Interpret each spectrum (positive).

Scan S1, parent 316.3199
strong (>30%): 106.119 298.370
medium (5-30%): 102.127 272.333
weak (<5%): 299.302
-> Tentative composition C19H42NO2+. A better scan would help confirm this. Much of the strong signal is not assigned to this ion. RT = 686 s

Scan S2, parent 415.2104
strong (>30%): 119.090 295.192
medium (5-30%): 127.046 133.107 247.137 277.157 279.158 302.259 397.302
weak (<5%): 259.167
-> Tentative composition C24H31O6+. A better scan would help confirm this. RT = 686 s

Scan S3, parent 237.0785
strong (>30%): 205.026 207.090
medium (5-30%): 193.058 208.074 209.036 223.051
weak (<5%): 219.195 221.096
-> Likely siloxane background ion. A better scan would help confirm this. RT = 686 s

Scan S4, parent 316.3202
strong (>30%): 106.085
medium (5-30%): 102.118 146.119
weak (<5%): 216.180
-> Tentative composition C19H42NO2+. RT = 687 s

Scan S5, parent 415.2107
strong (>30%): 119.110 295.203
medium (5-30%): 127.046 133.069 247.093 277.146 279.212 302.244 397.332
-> Tentative composition C24H31O6+. A better scan would help confirm this. Much of the strong signal is not assigned to this ion. RT = 687 s

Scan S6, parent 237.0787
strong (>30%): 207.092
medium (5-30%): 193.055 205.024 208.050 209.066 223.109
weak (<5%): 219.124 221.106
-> Likely siloxane background ion. A better scan would help confirm this. RT = 687 s

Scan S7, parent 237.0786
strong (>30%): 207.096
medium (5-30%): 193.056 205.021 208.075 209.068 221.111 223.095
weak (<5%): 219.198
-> Likely siloxane background ion. A better scan would help confirm this. RT = 688 s

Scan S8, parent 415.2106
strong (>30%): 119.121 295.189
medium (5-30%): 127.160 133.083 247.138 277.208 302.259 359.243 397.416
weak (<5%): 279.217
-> Tentative composition C24H31O6+. A better scan would help confirm this. Much of the strong signal is not assigned to this ion. RT = 688 s

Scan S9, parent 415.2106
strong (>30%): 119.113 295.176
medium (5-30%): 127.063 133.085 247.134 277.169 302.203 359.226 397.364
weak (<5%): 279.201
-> Tentative composition C24H31O6+. A better scan would help confirm this. Much of the strong signal is not assigned to this ion. RT = 689 s

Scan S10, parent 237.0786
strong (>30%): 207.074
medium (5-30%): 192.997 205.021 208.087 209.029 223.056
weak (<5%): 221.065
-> Likely siloxane background ion. A better scan would help confirm this. RT = 689 s

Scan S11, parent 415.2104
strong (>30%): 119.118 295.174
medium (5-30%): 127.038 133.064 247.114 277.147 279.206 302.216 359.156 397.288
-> Tentative composition C24H31O6+. A better scan would help confirm this. Much of the strong signal is not assigned to this ion. RT = 690 s

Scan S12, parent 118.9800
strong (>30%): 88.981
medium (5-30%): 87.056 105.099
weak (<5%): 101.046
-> Likely inorganic or metal-containing ion. A better scan would help confirm this. RT = 690 s

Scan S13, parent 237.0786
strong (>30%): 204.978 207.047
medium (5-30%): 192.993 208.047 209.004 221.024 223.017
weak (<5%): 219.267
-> Likely siloxane background ion. A better scan would help confirm this. RT = 691 s

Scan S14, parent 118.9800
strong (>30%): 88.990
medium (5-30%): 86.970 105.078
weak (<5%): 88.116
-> Likely inorganic or metal-containing ion. A better scan would help confirm this. RT = 691 s

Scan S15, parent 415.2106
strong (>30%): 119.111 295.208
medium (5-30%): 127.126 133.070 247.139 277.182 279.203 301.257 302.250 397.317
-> Tentative composition C24H31O6+. A better scan would help confirm this. Much of the strong signal is not assigned to this ion. RT = 691 s

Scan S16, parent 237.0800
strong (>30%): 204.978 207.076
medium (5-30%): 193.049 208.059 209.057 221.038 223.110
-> Likely siloxane background ion. A better scan would help confirm this. RT = 692 s

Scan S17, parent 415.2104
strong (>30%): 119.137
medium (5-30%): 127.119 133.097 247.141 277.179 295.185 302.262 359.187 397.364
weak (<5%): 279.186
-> Tentative composition C24H31O6+. A better scan would help confirm this. Much of the strong signal is not assigned to this ion. RT = 692 s

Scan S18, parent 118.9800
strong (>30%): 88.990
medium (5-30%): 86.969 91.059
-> Likely inorganic or metal-containing ion. A better scan would help confirm this. RT = 692 s

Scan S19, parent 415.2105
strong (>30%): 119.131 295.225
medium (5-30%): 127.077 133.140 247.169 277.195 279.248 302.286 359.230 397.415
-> Tentative composition C24H31O6+. A better scan would help confirm this. Much of the strong signal is not assigned to this ion. RT = 693 s

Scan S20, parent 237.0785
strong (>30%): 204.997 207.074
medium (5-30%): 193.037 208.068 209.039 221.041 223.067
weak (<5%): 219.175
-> Likely siloxane background ion. A better scan would help confirm this. RT = 693 s

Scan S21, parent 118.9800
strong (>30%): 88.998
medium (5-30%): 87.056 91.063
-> Likely inorganic or metal-containing ion. A better scan would help confirm this. RT = 693 s

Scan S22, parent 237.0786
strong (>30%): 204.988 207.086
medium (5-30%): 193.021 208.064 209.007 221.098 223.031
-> Likely siloxane background ion. A better scan would help confirm this. RT = 693 s

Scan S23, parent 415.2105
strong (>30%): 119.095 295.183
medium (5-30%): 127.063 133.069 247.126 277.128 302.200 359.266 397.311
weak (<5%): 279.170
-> Tentative composition C24H31O6+. A better scan would help confirm this. Much of the strong signal is not assigned to this ion. RT = 694 s

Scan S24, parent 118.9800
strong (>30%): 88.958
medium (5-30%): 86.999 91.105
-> Likely inorganic or metal-containing ion. A better scan would help confirm this. RT = 694 s

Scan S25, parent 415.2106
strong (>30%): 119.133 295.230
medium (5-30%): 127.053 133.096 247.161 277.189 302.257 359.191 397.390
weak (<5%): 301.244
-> Tentative composition C24H31O6+. A better scan would help confirm this. Much of the strong signal is not assigned to this ion. RT = 694 s

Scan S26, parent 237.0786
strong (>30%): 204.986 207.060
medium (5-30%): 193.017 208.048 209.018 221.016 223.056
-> Likely siloxane background ion. A better scan would help confirm this. RT = 695 s

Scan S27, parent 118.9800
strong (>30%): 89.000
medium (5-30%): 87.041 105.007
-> Likely inorganic or metal-containing ion. A better scan would help confirm this. RT = 695 s

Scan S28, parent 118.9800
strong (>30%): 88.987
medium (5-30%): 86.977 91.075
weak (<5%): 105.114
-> Likely inorganic or metal-containing ion. A better scan would help confirm this. RT = 695 s

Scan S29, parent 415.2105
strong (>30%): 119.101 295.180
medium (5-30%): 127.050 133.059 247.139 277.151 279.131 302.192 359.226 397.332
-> Tentative composition C24H31O6+. A better scan would help confirm this. Much of the strong signal is not assigned to this ion. RT = 695 s

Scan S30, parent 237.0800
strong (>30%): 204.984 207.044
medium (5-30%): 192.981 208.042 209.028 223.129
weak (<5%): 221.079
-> Likely siloxane background ion. A better scan would help confirm this. RT = 696 s

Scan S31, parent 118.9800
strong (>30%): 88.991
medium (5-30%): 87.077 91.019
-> Likely inorganic or metal-containing ion. A better scan would help confirm this. RT = 696 s

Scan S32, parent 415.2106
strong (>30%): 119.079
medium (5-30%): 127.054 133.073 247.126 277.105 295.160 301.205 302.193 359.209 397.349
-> Tentative composition C24H31O6+. A better scan would help confirm this. Much of the strong signal is not assigned to this ion. RT = 696 s

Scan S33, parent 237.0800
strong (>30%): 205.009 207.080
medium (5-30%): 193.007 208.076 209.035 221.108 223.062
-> Likely siloxane background ion. A better scan would help confirm this. RT = 697 s

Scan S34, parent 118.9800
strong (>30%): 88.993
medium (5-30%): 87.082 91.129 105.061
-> Likely inorganic or metal-containing ion. A better scan would help confirm this. RT = 697 s

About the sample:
Organism: Homo sapiens
Instrument: LTQ Orbitrap Velos (Thermo Scientific)
Material: maternal plasma
Study: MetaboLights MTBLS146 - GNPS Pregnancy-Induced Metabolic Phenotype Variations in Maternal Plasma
